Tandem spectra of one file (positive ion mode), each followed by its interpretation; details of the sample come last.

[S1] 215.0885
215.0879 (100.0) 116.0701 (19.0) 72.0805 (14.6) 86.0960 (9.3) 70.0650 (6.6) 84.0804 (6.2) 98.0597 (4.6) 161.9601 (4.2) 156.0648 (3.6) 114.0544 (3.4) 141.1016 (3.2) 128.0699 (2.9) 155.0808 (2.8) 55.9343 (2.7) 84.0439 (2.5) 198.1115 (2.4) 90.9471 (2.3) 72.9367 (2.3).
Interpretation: By mass alone: 156.0648 C7H10NO3+, 155.0808 C7H11N2O2+, 141.1016 C7H13N2O+, 98.0597 C5H8NO+, 84.0804 C5H10N+, 84.0439 C4H6NO+, 72.0805 C4H10N+, 70.0650 C4H8N+. Possible markers: 84.0804 (lysine or pipecolate immonium), 70.0650 (proline immonium). Retention 2.0 min.

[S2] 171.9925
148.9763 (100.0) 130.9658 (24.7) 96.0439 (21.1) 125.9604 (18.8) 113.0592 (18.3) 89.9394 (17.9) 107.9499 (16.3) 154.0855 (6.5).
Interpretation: Reads as inorganic or metal-containing ion. Retention 2.0 min.

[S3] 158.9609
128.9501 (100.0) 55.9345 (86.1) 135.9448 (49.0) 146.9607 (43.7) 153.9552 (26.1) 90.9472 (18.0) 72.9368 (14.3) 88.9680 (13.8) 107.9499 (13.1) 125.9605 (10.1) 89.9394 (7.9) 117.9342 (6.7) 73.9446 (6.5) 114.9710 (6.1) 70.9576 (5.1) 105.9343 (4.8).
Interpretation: Reads as inorganic or metal-containing ion. Retention 2.0 min.

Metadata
Source given for the study: environmental samples
Preparation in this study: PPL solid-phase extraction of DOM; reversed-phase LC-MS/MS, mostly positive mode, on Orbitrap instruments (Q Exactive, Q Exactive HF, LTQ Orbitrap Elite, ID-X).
Sample: material: algae extract 45% in marine DOM; method: laboratory 16; extract: PPL solid-phase extraction
Data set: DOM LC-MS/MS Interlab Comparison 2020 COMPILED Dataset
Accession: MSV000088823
